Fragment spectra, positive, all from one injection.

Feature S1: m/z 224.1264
51.0232 76 C4H3+
52.0322 6
52.9390 11
53.0389 21 C4H5+
60.0802 4
65.0389 41 C5H5+
77.0377 100 C6H5+
91.0521 7
102.0496 12
Annotation: Tentative composition C12H18NO3+. Estimated probability 0.78. Retention time: 10 s.

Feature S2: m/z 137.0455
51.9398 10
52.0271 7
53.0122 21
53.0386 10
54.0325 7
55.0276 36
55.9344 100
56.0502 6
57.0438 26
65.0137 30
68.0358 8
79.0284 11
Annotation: Tentative composition C5H5N4O+. Retention time: 22 s.

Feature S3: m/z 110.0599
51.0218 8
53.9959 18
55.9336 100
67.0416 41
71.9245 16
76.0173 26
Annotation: C6H8NO+; most likely C6H7NO as [M+H]+. No structure assigned. Much of the strong signal is not assigned to this ion. Retention time: 27 s.

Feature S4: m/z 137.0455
53.0145 28 C2HN2+
54.0320 100 C3H4N+
55.9363 6
58.0639 12
65.0135 18 C3HN2+
67.0165 15
82.0416 31
Annotation: Tentative composition C5H5N4O+. Estimated probability 0.52. Retention time: 29 s.
Possible structures for C5H4N4O [M+H]+ (probability): 3H-pyrimido[5,4-c][1,2,5]oxadiazine, c1ncc2c(n1)=NCON=2: 14%; 4H-triazolo[1,5-c]pyrimidin-5-one, O=C1Cc2cnnn2C=N1: 5%; Allopurinol, Oc1ncnc2n[nH]cc12: 5%; none of these: 76%

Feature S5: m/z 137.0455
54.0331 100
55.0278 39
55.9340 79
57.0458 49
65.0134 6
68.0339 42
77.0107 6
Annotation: C5H5N4O+; most likely C5H4N4O as [M+H]+. No structure assigned. Retention time: 30 s.

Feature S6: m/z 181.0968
50.0141 13
51.0223 17 C4H3+
53.0395 13 C4H5+
54.0338 29 C3H4N+
54.0391 25
55.9358 7
56.0488 18 C3H6N+
68.0278 13
68.0481 18 C4H6N+
70.0651 100 C4H8N+
77.0382 14 C6H5+
80.0517 20
96.0358 8
126.0451 10
127.0572 6
Annotation: Tentative composition C9H13N2O2+. Estimated probability 0.81. Retention time: 32 s.

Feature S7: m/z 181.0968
51.0218 2
54.0322 6 C3H4N+
55.0503 2
65.0366 4
67.0381 11
68.0133 2
68.0470 7
70.0650 100 C4H8N+
71.0674 10
78.0306 2
115.0462 2
155.0555 3
Annotation: Composition C9H13N2O2+; not identified further. This scan alone may not settle the call. Estimated probability 0.97. Retention time: 33 s.

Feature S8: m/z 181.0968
55.0540 50 C4H7+
55.9330 15
56.0117 27 C2H2NO+
56.0484 43 C3H6N+
68.0480 10 C4H6N+
70.0653 100 C4H8N+
79.0419 5
80.0476 16 C5H6N+
133.0706 9
Annotation: Composition C9H13N2O2+; not identified further. This scan alone may not settle the call. Estimated probability 0.98. Retention time: 36 s.

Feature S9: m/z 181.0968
55.0271 12
55.0534 24 C4H7+
56.0496 56 C3H6N+
63.0215 2
67.0437 6
68.0480 11 C4H6N+
70.0647 100 C4H8N+
129.0443 14 C8H5N2+
Annotation: Composition C9H13N2O2+; not identified further. This scan alone may not settle the call. Estimated probability 0.96. Retention time: 37 s.

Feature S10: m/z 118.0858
50.0119 26
51.0216 25 C4H3+
55.9338 12
58.0635 100 C3H8N+
61.0092 8
Annotation: Tentative composition C5H12NO2+. Estimated probability 0.56. Retention time: 38 s.

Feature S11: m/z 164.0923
52.0164 31 C3H2N+
53.0123 11 C2HN2+
53.0270 5
54.0188 8
56.0302 18
65.0121 21 C3HN2+
66.0203 100
67.0280 11 C3H3N2+
68.0344 10
77.0110 17
78.0367 6
82.0347 22
92.0193 16
93.0287 4
94.0368 9
96.0167 5
98.0124 9
119.0352 16 C5H3N4+
Annotation: C7H10N5+; most likely C7H9N5 as [M+H]+. No structure assigned. This scan alone may not settle the call. Estimated probability 0.92. Retention time: 41 s.
Possible structures for C7H9N5 [M+H]+ (probability): 6-dimethylaminopurine, CN(C)c1ncnc2nc[nH]c12: 41%; N,N-dimethylpurin-4-amine, CN(C)C12N=CN=CC1=NC=N2: 4%; none of these: 55%

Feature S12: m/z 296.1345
55.0169 17 C3H3O+
56.9399 19
57.0328 36 C3H5O+
66.0210 13
71.0115 21 C3H3O2+
71.0594 20 C3H7N2+
93.0315 51
94.0381 31 C4H4N3+
95.0591 10 C5H7N2+
106.0388 10 C5H4N3+
108.0415 40
120.0421 100
121.0486 63 C4H9O4+
122.0576 33
123.0635 15
123.9708 10
148.0600 13
164.0933 37 C7H10N5+
Annotation: [M+H]+ of C12H17N5O4, probably N6,N6-Dimethyladenosine, CN(C)c1ncnc2c1ncn2C1OC(CO)C(O)C1O. Estimated probability 0.75. Retention time: 42 s.
Possible structures for C12H17N5O4 [M+H]+ (probability): N6,N6-Dimethyladenosine, CN(C)c1ncnc2c1ncn2C1OC(CO)C(O)C1O: 75%; none of these: 25%

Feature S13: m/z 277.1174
51.0226 24 C4H3+
54.0340 16 C3H4N+
55.0172 8 C3H3O+
56.0488 11 C3H6N+
58.0640 19 C3H8N+
65.0365 34
68.0489 44 C4H6N+
69.0546 13
77.0385 100 C6H5+
78.0552 7 C2H8NO2+
79.0524 37 C6H7+
84.0272 14
86.0590 39 C4H8NO+
91.0540 57 C7H7+
103.0501 6 C3H7N2O2+
106.0615 6
107.0502 31 C7H7O+
108.0521 13
Annotation: Tentatively cyclo(3-Hydroxy-Pro-Tyr), O=C1NC(Cc2ccc(O)cc2)C(=O)N2CC(O)CC12 or a related isomer (C14H16N2O4, [M+H]+). Likely class: Carboxylic acids and derivatives. Estimated probability 0.62. Retention time: 42 s.
Possible structures for C14H16N2O4 [M+H]+ (probability): cyclo(3-Hydroxy-Pro-Tyr), O=C1NC(Cc2ccc(O)cc2)C(=O)N2CC(O)CC12: 62%; none of these: 38%

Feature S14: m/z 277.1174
51.0231 43 C4H3+
52.0246 5
55.0171 8 C3H3O+
56.0191 6
57.0202 9
65.0393 24 C5H5+
68.0493 90 C4H6N+
69.0519 14
77.0379 100 C6H5+
78.0441 18
79.0545 32 C6H7+
86.0606 10 C4H8NO+
91.0535 66 C7H7+
92.0539 10
101.0368 5 C8H5+
103.0520 6
107.0493 85 C7H7O+
108.0606 8
Annotation: Tentatively cyclo(3-Hydroxy-Pro-Tyr), O=C1NC(Cc2ccc(O)cc2)C(=O)N2CC(O)CC12 or a related isomer (C14H16N2O4, [M+H]+). Likely class: Carboxylic acids and derivatives. Estimated probability 0.62. Retention time: 43 s.
Possible structures for C14H16N2O4 [M+H]+ (probability): cyclo(3-Hydroxy-Pro-Tyr), O=C1NC(Cc2ccc(O)cc2)C(=O)N2CC(O)CC12: 62%; none of these: 38%

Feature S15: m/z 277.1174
54.0340 11 C3H4N+
55.0174 12 C3H3O+
55.0529 12 C4H7+
56.0493 14 C3H6N+
58.0272 13 C2H4NO+
58.0647 27 C3H8N+
68.0490 78 C4H6N+
69.0529 25
77.0382 57 C6H5+
78.0441 14
78.0830 9
79.0523 14
86.0607 18 C4H8NO+
91.0522 64
93.0586 8
95.0445 12
107.0490 100 C7H7O+
108.0515 15
Annotation: Tentatively cyclo(3-Hydroxy-Pro-Tyr), O=C1NC(Cc2ccc(O)cc2)C(=O)N2CC(O)CC12 or a related isomer (C14H16N2O4, [M+H]+). Likely class: Carboxylic acids and derivatives. Estimated probability 0.60. Retention time: 44 s.
Possible structures for C14H16N2O4 [M+H]+ (probability): cyclo(3-Hydroxy-Pro-Tyr), O=C1NC(Cc2ccc(O)cc2)C(=O)N2CC(O)CC12: 60%; none of these: 40%

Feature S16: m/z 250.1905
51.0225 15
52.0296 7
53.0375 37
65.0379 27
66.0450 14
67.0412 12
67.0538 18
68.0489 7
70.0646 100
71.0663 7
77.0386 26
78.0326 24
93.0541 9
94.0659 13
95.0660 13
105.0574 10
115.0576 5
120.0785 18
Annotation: Formula candidates: C14H24N3O+, score 0.40. By mass alone: 94.0659 C6H8N+, 77.0386 C6H5+, 70.0646 C4H8N+. Often a marker: 70.0646 (proline immonium); isomers are possible. Retention time: 45 s.

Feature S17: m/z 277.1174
53.0388 12 C4H5+
56.0504 10 C3H6N+
58.0658 13 C3H8N+
65.0361 12
68.0499 28 C4H6N+
69.0486 22
71.0382 13
77.0379 100 C6H5+
78.0417 18
85.0385 10 C3H5N2O+
85.9811 15
86.0586 23 C4H8NO+
91.0539 31 C7H7+
93.0538 14 C3H9O3+
107.0471 69
108.0508 25
121.0756 20 C7H9N2+
122.0599 11 C7H8NO+
Annotation: Tentatively cyclo(3-Hydroxy-Pro-Tyr), O=C1NC(Cc2ccc(O)cc2)C(=O)N2CC(O)CC12 or a related isomer (C14H16N2O4, [M+H]+). Likely class: Carboxylic acids and derivatives. Estimated probability 0.59. Retention time: 45 s.
Possible structures for C14H16N2O4 [M+H]+ (probability): cyclo(3-Hydroxy-Pro-Tyr), O=C1NC(Cc2ccc(O)cc2)C(=O)N2CC(O)CC12: 59%; none of these: 41%

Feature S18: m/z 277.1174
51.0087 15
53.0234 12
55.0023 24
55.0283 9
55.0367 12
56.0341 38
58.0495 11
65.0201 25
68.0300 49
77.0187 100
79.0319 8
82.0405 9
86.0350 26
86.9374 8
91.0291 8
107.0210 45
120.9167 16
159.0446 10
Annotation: Composition C14H17N2O4+; not identified further. This scan alone may not settle the call. Much of the strong signal is not assigned to this ion. Retention time: 46 s.

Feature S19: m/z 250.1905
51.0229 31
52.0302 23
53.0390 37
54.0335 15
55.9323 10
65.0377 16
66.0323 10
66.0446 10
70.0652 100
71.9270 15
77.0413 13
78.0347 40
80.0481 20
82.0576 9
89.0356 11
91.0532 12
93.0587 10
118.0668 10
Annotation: Formula candidates: C14H24N3O+, score 0.47. By mass alone: 70.0652 C4H8N+, 54.0335 C3H4N+, 53.0390 C4H5+, 51.0229 C4H3+. Often a marker: 70.0652 (proline immonium); isomers are possible. Retention time: 46 s.

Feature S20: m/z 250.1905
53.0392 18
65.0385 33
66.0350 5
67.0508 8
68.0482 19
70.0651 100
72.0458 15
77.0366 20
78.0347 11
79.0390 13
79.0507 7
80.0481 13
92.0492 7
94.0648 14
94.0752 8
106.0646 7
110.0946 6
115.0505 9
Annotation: Formula candidates: C14H24N3O+, score 0.29. By mass alone: 72.0458 C3H6NO+, 70.0651 C4H8N+, 66.0350 C4H4N+, 65.0385 C5H5+, 53.0392 C4H5+. Often a marker: 70.0651 (proline immonium); isomers are possible. Retention time: 47 s.

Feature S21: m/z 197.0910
52.0239 23
58.0647 85 C3H8N+
60.9853 11
68.0492 100 C4H6N+
69.0531 29
69.9842 7
79.0284 18 C4H3N2+
81.9580 6
84.0468 8
87.0561 12 C3H7N2O+
89.0416 24
92.0460 13
142.0520 33
152.0518 11
155.0580 22
Annotation: C9H13N2O3+; most likely C9H12N2O3 as [M+H]+. No structure assigned. Estimated probability 0.72. Retention time: 48 s.

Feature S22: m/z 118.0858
50.0138 28
51.0226 100 C4H3+
52.0174 27 C3H2N+
55.9347 7
56.0481 18 C3H6N+
58.0643 56 C3H8N+
65.0252 15
91.0542 13
Annotation: Tentative composition C5H12NO2+. Estimated probability 0.67. Retention time: 50 s.

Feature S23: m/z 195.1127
53.0381 15 C4H5+
54.0339 4 C3H4N+
55.0195 4
55.0400 7
55.9371 4
56.0145 10 C2H2NO+
56.0494 3
65.9648 4
68.0489 12 C4H6N+
70.0652 100 C4H8N+
71.0664 9
72.0709 6
97.9315 3
104.0482 7 C7H6N+
Annotation: Tentatively O=C1C2CCCN2C(=O)C2CCCN12 or a related isomer (C10H14N2O2, [M+H]+). Estimated probability 0.59. Retention time: 50 s.
Possible structures for C10H14N2O2 [M+H]+ (probability): O=C1C2CCCN2C(=O)C2CCCN12: 59%; C=CCC1NC(=O)C2CCCN2C1=O: 4%; none of these: 37%

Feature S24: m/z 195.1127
56.0135 10 C2H2NO+
68.0483 36 C4H6N+
69.0558 40
70.0644 100 C4H8N+
71.0439 4
72.0507 24
80.0457 7
84.0805 14 C5H10N+
98.0575 4
Annotation: Likely O=C1C2CCCN2C(=O)C2CCCN12 or a close isomer (C10H14N2O2, [M+H]+). Estimated probability 0.71. Retention time: 51 s.
Possible structures for C10H14N2O2 [M+H]+ (probability): O=C1C2CCCN2C(=O)C2CCCN12: 71%; C=CCC1NC(=O)C2CCCN2C1=O: 5%; none of these: 24%

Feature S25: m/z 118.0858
50.0141 100
51.0221 58 C4H3+
55.9338 28
57.0578 9
58.0640 37 C3H8N+
62.0141 26
Annotation: Tentative composition C5H12NO2+. Likely class: Carboxylic acids and derivatives. Estimated probability 0.67. Retention time: 52 s.

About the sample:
Sample origin: Antarctic bacteria
Mass spectrometer: Agilent QTOF
Data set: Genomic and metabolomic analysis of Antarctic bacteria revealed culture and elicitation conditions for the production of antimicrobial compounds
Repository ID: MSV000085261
